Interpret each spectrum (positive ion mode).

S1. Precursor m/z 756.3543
233.1661, 100
244.0903, 77
376.1815, 54
120.0796, 48 C8H10N+
261.1590, 43 C15H21N2O2+
253.1180, 42
229.1516, 41
391.1600, 36
393.2079, 35
198.0883, 34
478.1966, 32 C26H28N3O6+
166.0842, 31
363.1615, 29
591.2770, 27
314.0901, 27 C19H12N3O2+
199.0663, 26
296.0840, 25
461.1606, 23 C16H25N6O10+
-> Tentative composition C36H50N7O11+. Confidence 0.56. RT 265 s.
Candidates, with the chance of each: 0.23 CC(C)CC1NC(=O)C(Cc2ccccc2)NC(=O)C(Cc2ccccc2)NC(=O)C(CC(=O)O)NC(=O)C(C(C)O)NC(=O)C(CC(=O)O)NC1=O as [M+NH4]+; 0.03 CC(C)CC(NC(=O)C(Cc1ccccc1)NC(=O)C(CC(=O)O)NC(=O)C(N)CCC(N)=O)C(=O)NC(Cc1ccccc1)C(=O)NC(CO)C(=O)O as [M+H]+ (in silico); 0.74 none of these

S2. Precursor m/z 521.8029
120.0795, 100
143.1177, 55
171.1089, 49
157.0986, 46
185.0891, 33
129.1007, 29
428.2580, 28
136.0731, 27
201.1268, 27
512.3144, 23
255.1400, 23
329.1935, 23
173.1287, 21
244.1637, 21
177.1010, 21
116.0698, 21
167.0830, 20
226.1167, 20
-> Low-mass fragments fit 143.1177 C7H15N2O+, 120.0795 C8H10N+, 116.0698 C5H10NO2+. Often a marker: 120.0795 (phenylalanine immonium); isomers are possible. RT 265 s.

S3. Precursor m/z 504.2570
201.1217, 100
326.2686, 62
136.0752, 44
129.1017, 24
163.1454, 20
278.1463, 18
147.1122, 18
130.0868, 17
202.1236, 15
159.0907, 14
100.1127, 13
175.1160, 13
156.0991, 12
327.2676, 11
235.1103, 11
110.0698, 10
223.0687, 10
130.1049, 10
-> Low-mass fragments fit 159.0907 C10H11N2+. RT 278 s.

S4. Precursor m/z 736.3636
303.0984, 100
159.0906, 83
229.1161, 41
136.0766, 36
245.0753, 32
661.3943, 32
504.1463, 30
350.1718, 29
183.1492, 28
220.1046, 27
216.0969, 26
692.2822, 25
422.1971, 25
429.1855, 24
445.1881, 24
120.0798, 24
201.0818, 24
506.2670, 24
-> Low-mass fragments fit 159.0906 C10H11N2+, 120.0798 C8H10N+. Often a marker: 159.0906 (tryptophan immonium), 120.0798 (phenylalanine immonium); isomers are possible. RT 280 s.

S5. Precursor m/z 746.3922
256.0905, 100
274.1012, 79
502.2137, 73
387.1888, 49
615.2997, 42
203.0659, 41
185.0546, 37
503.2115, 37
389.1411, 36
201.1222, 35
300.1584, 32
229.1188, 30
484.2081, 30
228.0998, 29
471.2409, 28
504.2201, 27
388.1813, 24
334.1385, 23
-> No confident match or formula. RT 281 s.

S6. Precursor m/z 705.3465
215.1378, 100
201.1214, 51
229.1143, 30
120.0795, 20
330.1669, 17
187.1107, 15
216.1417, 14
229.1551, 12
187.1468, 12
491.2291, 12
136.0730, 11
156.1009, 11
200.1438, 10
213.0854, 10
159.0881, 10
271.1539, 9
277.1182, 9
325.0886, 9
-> Low-mass fragments fit 120.0795 C8H10N+. Often a marker: 120.0795 (phenylalanine immonium); isomers are possible. RT 286 s.

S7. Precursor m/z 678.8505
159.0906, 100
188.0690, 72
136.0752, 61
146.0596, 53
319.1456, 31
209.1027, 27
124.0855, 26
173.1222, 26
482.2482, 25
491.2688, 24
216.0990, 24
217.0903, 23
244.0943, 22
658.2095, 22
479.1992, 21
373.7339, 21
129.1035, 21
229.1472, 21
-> Low-mass fragments fit 159.0906 C10H11N2+, 124.0855 C6H10N3+. Often a marker: 159.0906 (tryptophan immonium); isomers are possible. RT 289 s.

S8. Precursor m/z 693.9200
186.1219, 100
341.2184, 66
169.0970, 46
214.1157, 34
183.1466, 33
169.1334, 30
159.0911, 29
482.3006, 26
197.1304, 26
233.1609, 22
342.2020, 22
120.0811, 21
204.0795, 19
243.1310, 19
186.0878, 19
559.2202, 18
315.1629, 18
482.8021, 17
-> Low-mass fragments fit 169.1334 C9H17N2O+, 120.0811 C8H10N+. Often a marker: 120.0811 (phenylalanine immonium); isomers are possible. RT 292 s.

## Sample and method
The study covers: Homo sapiens, Rattus norvegicus
MS platform: maXis
Preparation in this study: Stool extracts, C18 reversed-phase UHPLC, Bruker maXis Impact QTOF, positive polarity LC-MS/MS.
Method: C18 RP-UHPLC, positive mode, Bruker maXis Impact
Material: stool
Title: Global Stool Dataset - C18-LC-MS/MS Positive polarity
Keywords: Stool
